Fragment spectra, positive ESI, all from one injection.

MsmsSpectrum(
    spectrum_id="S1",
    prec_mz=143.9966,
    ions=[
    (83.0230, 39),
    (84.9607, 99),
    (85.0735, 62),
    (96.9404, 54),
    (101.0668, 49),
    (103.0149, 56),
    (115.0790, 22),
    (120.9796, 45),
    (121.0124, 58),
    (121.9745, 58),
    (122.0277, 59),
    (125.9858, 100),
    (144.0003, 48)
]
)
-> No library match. No formula scored well. Mass differences fit H2O to 125.9858. Fragments with one fitting formula: 83.0230 C3H3N2O+. Observed at 2.6 min.

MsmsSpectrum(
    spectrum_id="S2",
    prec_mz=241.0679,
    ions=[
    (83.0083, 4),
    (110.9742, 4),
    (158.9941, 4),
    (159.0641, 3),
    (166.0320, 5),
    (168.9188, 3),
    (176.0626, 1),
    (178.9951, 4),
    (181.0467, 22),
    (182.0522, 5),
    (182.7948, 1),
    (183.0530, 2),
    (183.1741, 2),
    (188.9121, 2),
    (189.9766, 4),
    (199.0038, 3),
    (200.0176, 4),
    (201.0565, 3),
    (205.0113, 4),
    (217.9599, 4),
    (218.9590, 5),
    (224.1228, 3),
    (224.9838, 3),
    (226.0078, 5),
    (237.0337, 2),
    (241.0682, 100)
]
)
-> Best ion formula, uncertain: C9H14NaO6+. A better scan would help confirm this. Observed at 3.0 min.

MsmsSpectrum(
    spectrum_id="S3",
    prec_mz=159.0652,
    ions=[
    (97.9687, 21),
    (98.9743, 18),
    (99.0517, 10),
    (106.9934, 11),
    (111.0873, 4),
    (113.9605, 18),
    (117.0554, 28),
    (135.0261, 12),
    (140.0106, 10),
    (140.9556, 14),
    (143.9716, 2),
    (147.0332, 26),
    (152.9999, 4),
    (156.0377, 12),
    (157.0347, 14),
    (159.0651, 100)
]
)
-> Best ion formula, uncertain: C7H11O4+. A better scan would help confirm this. Some main peaks are unassigned, so the spectrum may be mixed. Observed at 3.0 min.

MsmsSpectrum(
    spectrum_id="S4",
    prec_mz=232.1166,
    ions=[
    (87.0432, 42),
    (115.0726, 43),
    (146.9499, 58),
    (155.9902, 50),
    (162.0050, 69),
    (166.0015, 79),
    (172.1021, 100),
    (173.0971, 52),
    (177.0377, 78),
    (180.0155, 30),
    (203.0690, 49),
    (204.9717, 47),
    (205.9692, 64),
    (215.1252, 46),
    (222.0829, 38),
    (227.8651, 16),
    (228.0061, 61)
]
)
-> Best ion formula, uncertain: C10H18NO5+. A better scan would help confirm this. Some main peaks are unassigned, so the spectrum may be mixed. Observed at 3.2 min.

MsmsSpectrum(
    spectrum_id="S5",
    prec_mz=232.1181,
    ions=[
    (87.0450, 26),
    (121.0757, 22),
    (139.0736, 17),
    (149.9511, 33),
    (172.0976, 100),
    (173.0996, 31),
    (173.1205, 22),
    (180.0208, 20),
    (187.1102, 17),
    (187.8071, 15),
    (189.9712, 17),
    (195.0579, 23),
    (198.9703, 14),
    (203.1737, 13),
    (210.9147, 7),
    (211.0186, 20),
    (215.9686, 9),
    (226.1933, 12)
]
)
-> Best ion formula, uncertain: C10H18NO5+. Some main peaks are unassigned, so the spectrum may be mixed. Observed at 3.3 min.

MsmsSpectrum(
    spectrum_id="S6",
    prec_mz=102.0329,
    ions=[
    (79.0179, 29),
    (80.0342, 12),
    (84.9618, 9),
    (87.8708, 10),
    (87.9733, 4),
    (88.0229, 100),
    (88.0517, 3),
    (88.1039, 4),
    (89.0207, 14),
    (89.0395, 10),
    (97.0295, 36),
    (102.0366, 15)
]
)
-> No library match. No formula scored well. Observed at 3.5 min.

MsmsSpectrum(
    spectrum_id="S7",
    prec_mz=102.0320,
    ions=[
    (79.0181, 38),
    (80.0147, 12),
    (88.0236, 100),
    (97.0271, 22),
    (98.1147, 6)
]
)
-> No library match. No formula scored well. Observed at 3.7 min.

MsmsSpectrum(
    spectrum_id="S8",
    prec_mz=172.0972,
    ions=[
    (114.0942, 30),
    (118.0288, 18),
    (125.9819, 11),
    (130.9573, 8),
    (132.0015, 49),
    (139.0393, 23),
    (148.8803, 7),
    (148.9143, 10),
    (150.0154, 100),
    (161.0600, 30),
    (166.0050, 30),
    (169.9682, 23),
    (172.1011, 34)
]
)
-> Best ion formula, uncertain: C8H14NO3+. A better scan would help confirm this. Some main peaks are unassigned, so the spectrum may be mixed. Observed at 3.9 min.

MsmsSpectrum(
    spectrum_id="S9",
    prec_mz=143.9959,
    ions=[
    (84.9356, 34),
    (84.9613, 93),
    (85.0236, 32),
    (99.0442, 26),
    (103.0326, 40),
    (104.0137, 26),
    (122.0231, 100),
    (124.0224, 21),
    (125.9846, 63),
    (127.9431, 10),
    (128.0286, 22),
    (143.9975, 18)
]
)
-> Reads as inorganic or metal-containing ion. A better scan would help confirm this. Observed at 4.2 min.

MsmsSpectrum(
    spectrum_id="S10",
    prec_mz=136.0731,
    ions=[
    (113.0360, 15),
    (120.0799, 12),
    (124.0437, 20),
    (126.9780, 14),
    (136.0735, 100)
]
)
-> Best ion formula, uncertain: C6H11NNaO+. A better scan would help confirm this. Observed at 4.2 min.

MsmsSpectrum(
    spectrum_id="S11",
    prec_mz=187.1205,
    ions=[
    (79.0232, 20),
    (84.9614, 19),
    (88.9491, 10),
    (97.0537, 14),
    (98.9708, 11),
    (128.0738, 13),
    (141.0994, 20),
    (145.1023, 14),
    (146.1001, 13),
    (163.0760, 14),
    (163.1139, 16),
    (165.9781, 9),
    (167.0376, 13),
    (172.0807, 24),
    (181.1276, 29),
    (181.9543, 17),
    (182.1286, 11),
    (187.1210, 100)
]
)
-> Best ion formula, uncertain: C10H16N2Na+. This ion alone may not settle the call. Some main peaks are unassigned, so the spectrum may be mixed. Observed at 4.4 min.

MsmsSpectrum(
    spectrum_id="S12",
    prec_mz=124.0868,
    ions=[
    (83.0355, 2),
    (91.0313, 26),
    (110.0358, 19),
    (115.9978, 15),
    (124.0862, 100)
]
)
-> Best ion formula, uncertain: C6H10N3+. A better scan would help confirm this. Observed at 4.5 min.

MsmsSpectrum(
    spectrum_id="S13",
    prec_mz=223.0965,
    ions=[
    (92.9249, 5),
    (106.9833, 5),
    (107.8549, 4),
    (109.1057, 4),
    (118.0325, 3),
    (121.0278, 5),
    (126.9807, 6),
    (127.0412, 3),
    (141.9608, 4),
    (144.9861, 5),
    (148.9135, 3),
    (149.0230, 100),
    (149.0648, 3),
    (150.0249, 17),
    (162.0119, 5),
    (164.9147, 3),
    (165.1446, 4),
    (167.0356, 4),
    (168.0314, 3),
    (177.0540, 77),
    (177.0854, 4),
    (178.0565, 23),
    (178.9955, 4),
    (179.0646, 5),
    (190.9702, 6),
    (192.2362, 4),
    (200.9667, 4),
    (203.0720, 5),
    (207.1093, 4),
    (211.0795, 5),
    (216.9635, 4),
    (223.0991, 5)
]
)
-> C12H15O4+; most likely C12H14O4 as [M+H]+. No structure assigned. A better scan would help confirm this. Observed at 4.8 min.
Ranked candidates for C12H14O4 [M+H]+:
  Diethyl phthalate, CCOC(=O)c1ccccc1C(=O)OCC, p=0.39
  other, p=0.61
Peaks:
  223.0991 C12H15O4+ (precursor)
  177.0540 C10H9O3+ (loss of C2H6O)
  167.0356 C8H7O4+ (loss of C4H8)
  149.0230 C8H5O3+ (loss of C4H10O)
  121.0278 C7H5O2+

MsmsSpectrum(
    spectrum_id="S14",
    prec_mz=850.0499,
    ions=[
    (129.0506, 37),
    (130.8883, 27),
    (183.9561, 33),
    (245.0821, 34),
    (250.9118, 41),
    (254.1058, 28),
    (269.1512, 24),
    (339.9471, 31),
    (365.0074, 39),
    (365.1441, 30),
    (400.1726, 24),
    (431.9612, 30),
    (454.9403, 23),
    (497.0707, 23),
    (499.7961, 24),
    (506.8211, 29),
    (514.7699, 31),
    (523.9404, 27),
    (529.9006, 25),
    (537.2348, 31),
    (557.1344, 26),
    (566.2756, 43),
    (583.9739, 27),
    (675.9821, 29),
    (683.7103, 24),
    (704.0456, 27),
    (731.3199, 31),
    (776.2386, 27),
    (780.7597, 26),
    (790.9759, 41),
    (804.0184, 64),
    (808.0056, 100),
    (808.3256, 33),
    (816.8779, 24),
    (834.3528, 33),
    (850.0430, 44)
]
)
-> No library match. No formula scored well. Mass differences fit C3H6 to 808.0056, C3H9N to 790.9759. Observed at 5.0 min.

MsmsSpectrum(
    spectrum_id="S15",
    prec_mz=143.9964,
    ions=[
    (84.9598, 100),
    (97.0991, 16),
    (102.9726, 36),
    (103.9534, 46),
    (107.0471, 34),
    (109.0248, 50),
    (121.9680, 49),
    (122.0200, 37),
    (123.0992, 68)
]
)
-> Reads as inorganic or metal-containing ion. A better scan would help confirm this. Observed at 5.1 min.

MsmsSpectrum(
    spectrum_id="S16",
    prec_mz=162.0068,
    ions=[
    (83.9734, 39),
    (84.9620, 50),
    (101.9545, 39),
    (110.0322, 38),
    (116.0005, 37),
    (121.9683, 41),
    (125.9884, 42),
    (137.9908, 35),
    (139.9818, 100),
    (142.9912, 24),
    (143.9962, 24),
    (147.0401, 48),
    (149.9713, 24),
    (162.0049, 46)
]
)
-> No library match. No formula scored well. Mass differences fit H2O to 143.9962, CH2O2 to 116.0005. Observed at 5.2 min.

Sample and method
Sample origin: Pan troglodytes
Acquired on: maXis
Preparation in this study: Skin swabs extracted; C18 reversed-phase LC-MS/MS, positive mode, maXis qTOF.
Sample metadata: material: skin swab; method: C18 reversed-phase, positive mode, maXis
Study: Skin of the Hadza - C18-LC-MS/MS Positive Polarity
Tags: food, honey, plants, environment
Repository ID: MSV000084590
